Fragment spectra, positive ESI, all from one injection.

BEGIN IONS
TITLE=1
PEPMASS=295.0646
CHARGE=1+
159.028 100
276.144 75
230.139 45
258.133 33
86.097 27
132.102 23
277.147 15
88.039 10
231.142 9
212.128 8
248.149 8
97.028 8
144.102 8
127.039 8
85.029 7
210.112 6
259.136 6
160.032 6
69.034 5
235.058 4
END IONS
Fragments with one fitting formula: 127.039 C6H7O3+, 97.028 C5H5O2+, 88.039 C3H6NO2+, 86.097 C5H12N+, 85.029 C4H5O2+. Retention 0.4 min.

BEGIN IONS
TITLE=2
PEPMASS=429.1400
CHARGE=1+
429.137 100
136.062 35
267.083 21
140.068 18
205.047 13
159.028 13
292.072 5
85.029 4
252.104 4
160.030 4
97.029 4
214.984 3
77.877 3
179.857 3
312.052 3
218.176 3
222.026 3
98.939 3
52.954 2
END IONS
Tentative composition C19H25O11+. A better scan would help confirm this. Retention 0.4 min.

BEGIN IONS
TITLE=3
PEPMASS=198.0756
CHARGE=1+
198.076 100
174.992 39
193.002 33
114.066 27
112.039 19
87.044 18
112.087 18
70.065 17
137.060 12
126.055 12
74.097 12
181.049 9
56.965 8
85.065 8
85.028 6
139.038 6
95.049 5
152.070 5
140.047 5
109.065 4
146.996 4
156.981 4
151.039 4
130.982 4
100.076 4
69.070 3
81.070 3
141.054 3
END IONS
Reads as calcium adduct ion (CaC3H16N3O4+). Estimated probability 0.56. Retention 0.4 min.

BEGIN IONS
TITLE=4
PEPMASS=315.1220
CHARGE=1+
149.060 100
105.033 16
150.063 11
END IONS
Likely Diethylene glycol dibenzoate, O=C(OCCOCCOC(=O)c1ccccc1)c1ccccc1 (C18H18O5, [M+H]+). Estimated probability 0.84. Retention 0.4 min.
Fragment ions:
- 149.060 C9H9O2+ (piece *CCOC(=O)c1ccccc1)
- 105.033 C7H5O+ benzoyl
Possible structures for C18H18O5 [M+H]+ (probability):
- Diethylene glycol dibenzoate, O=C(OCCOCCOC(=O)c1ccccc1)c1ccccc1 (0.84)
- something else (0.16)

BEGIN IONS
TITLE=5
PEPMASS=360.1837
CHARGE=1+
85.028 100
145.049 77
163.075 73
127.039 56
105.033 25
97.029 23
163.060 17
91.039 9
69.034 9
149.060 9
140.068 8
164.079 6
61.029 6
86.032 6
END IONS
Fragments with one fitting formula: 127.039 C6H7O3+, 97.029 C5H5O2+, 91.039 C3H7O3+, 85.028 C4H5O2+, 69.034 C4H5O+, 61.029 C2H5O2+. Ranked ion formulas (unconfirmed): C17H30NO5S+ 0.44. Retention 0.4 min.

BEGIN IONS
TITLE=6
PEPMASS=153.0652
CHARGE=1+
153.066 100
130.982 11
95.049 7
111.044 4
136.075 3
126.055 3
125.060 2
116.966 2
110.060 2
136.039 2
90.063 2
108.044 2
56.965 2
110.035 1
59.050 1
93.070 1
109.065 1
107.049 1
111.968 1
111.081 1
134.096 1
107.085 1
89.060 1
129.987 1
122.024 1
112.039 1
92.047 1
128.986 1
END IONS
Ion C7H9N2O2+, likely [M+H]+ of C7H8N2O2; structure open. Retention 0.4 min.

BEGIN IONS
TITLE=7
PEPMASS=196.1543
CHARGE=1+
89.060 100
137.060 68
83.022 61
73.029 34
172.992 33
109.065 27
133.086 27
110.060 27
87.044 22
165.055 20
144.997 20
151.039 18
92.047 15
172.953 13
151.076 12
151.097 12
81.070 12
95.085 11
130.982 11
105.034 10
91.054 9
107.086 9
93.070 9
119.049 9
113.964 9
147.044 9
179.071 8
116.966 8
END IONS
Tentative composition C8H22NO4+. Retention 0.4 min.

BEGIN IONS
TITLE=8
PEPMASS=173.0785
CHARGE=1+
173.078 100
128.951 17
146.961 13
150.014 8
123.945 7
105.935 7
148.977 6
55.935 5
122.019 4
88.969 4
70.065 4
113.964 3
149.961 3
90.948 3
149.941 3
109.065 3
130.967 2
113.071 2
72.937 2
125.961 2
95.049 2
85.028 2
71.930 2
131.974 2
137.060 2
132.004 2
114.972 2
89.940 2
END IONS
Fragments with one fitting formula: 113.071 C5H9N2O+, 70.065 C4H8N+. Retention 0.4 min.

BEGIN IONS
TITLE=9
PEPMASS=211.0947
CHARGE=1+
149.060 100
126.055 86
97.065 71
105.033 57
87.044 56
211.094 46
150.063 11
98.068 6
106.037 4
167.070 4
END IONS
Tentative composition C9H16NaO4+. This ion alone may not settle the call. Retention 0.4 min.

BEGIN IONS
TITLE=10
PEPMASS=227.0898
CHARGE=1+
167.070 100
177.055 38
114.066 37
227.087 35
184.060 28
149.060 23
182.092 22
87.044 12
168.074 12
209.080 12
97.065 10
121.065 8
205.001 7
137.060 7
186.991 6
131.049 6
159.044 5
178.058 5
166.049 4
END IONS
Precursor loses H2O to 209.080. Fragments with one fitting formula: 121.065 C8H9O+, 114.066 C4H8N3O+, 97.065 C6H9O+, 87.044 C4H7O2+. Retention 0.4 min.

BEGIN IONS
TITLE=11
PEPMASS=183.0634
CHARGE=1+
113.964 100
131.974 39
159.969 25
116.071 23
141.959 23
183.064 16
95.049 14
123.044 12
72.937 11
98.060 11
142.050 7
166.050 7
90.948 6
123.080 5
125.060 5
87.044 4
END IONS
Tentative composition C7H12NaO4+. This ion alone may not settle the call. Much of the strong signal is not assigned to this ion. Retention 0.4 min.

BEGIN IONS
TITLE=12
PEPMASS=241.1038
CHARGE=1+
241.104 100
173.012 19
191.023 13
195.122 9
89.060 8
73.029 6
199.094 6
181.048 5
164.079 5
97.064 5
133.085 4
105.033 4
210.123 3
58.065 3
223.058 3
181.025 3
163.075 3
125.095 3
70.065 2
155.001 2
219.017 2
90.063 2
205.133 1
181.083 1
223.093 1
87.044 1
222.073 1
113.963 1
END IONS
Precursor loses C2H2O to 199.094. Fragments with one fitting formula: 89.060 C4H9O2+, 87.044 C4H7O2+, 73.029 C3H5O2+. Retention 0.5 min.

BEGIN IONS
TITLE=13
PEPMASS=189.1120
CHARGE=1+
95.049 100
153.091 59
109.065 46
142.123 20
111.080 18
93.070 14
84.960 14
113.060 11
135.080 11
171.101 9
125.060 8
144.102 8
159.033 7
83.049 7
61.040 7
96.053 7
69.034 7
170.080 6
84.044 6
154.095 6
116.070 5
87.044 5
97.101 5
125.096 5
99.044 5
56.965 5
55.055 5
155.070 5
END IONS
Ion C9H17O4+, likely [M+H]+ of C9H16O4; structure open. Estimated probability 0.81. Retention 0.5 min.
Fragment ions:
- 171.101 C9H15O3+ (H2O lost)
- 155.070 C8H11O3+ (CH6O lost)
- 153.091 C9H13O2+ (2 H2O lost)
- 135.080 C9H11O+ (3 H2O lost)
- 125.096 C8H13O+ (CH2O2 + H2O lost)
- 125.060 C7H9O2+ (C2H8O2 lost)
- 113.060 C6H9O2+ (C3H8O2 lost)
- 111.080 C7H11O+ (C2H6O3 lost)
- 109.065 C7H9O+ (C2H8O3 lost)
- 99.044 C5H7O2+ (C4H10O2 lost)
- 97.101 C7H13+ (C2H4O4 lost)
- 95.049 C6H7O+ (C3H10O3 lost)
- 93.070 C7H9+ (C2H8O4 lost)
- 87.044 C4H7O2+ (C5H10O2 lost)
- 83.049 C5H7O+ (C4H10O3 lost)
- 69.034 C4H5O+ (C5H12O3 lost)
- 55.055 C4H7+ (C5H10O4 lost)

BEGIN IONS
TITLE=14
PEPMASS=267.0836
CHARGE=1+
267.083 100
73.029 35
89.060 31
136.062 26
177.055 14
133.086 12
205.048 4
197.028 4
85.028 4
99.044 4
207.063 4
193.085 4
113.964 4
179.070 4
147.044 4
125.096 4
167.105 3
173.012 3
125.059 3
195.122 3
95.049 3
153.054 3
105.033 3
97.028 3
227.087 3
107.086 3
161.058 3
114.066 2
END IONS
Tentative composition C11H16NaO6+. A better scan would help confirm this. Estimated probability 0.74. Retention 0.5 min.
Fragment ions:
- 267.083 C11H16NaO6+ precursor
- 207.063 C9H12NaO4+ (C2H4O2 lost)
- 205.048 C9H10NaO4+ (C2H6O2 lost)
- 193.085 C11H13O3+ (H3NaO3 lost)
- 179.070 C10H11O3+ (CH5NaO3 lost)
- 177.055 C10H9O3+ (CH7NaO3 lost)
- 167.105 C8H16NaO2+ (C3O4 lost)
- 161.058 C8H10NaO2+ (C3H6O4 lost)
- 147.044 C9H7O2+ (C2H9NaO4 lost)
- 133.086 C6H13O3+ (C5H3NaO3 lost)
- 125.096 C8H13O+ (C3H3NaO5 lost)
- 125.059 C7H9O2+ (C4H7NaO4 lost)
- 107.086 C8H11+ (C3H5NaO6 lost)
- 105.033 C7H5O+ (C4H11NaO5 lost)
- 99.044 C5H7O2+ (C6H9NaO4 lost)
- 97.028 C5H5O2+ (C6H11NaO4 lost)
- 95.049 C6H7O+ (C5H9NaO5 lost)
- 89.060 C4H9O2+ (C7H7NaO4 lost)
- 85.028 C4H5O2+ (C7H11NaO4 lost)
- 73.029 C3H5O2+ (C8H11NaO4 lost)

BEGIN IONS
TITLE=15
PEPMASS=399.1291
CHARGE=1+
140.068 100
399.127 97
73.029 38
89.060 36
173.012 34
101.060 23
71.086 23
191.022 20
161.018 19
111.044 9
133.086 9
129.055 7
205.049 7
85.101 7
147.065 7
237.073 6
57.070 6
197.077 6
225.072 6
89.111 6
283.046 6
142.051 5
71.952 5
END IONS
Fragments with one fitting formula: 133.086 C6H13O3+, 129.055 C6H9O3+, 111.044 C6H7O2+, 101.060 C5H9O2+, 89.060 C4H9O2+, 85.101 C6H13+, 73.029 C3H5O2+, 71.086 C5H11+, 57.070 C4H9+. Retention 0.5 min.

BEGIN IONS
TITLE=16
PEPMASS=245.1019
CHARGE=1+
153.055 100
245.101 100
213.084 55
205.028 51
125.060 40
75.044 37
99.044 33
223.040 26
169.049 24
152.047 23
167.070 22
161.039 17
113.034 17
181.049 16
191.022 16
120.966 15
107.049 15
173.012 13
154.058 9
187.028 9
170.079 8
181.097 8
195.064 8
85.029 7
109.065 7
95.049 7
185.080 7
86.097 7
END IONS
Tentative composition C11H17O6+. Estimated probability 0.61. Retention 0.5 min.
Fragment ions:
- 245.101 C11H17O6+ precursor
- 195.064 C10H11O4+ (CH6O2 lost)
- 181.049 C9H9O4+ (C2H8O2 lost)
- 169.049 C8H9O4+ (C3H8O2 lost)
- 167.070 C9H11O3+ (C2H6O3 lost)
- 153.055 C8H9O3+ (C3H8O3 lost)
- 152.047 C8H8O3+•
- 125.060 C7H9O2+ (C4H8O4 lost)
- 109.065 C7H9O+ (C4H8O5 lost)
- 107.049 C7H7O+ (C4H10O5 lost)
- 99.044 C5H7O2+ (C6H10O4 lost)
- 95.049 C6H7O+ (C5H10O5 lost)
- 85.029 C4H5O2+ (C7H12O4 lost)
- 75.044 C3H7O2+ (C8H10O4 lost)

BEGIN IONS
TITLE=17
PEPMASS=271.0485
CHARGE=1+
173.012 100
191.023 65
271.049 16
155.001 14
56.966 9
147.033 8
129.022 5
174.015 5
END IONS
Likely metal adduct ion. Estimated probability 0.67. Retention 0.5 min.

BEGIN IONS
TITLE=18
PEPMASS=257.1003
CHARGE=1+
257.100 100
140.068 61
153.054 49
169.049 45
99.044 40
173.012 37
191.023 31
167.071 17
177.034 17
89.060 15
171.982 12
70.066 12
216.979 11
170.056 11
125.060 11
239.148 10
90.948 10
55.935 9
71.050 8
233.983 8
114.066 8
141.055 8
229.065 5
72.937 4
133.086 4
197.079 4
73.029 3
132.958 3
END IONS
Fragments with one fitting formula: 153.054 C8H9O3+, 141.055 C7H9O3+, 133.086 C6H13O3+, 125.060 C7H9O2+, 114.066 C4H8N3O+, 99.044 C5H7O2+, 89.060 C4H9O2+, 73.029 C3H5O2+, 71.050 C4H7O+, 70.066 C4H8N+. Retention 0.5 min.

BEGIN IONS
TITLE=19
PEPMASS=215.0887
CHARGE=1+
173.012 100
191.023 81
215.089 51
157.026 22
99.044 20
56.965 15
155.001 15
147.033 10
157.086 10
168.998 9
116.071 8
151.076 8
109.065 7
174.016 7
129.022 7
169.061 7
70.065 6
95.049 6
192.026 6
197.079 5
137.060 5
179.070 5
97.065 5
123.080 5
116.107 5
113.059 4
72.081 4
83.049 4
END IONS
Tentative composition C8H16NaO5+. This ion alone may not settle the call. Much of the strong signal is not assigned to this ion. Retention 0.5 min.

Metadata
Organism or sample type: Homo sapiens
MS platform: Q Exactive
Material: oral cavity swab
Extract: ethanol-water (9:1)
Method: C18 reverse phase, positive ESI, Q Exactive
Time: day 3
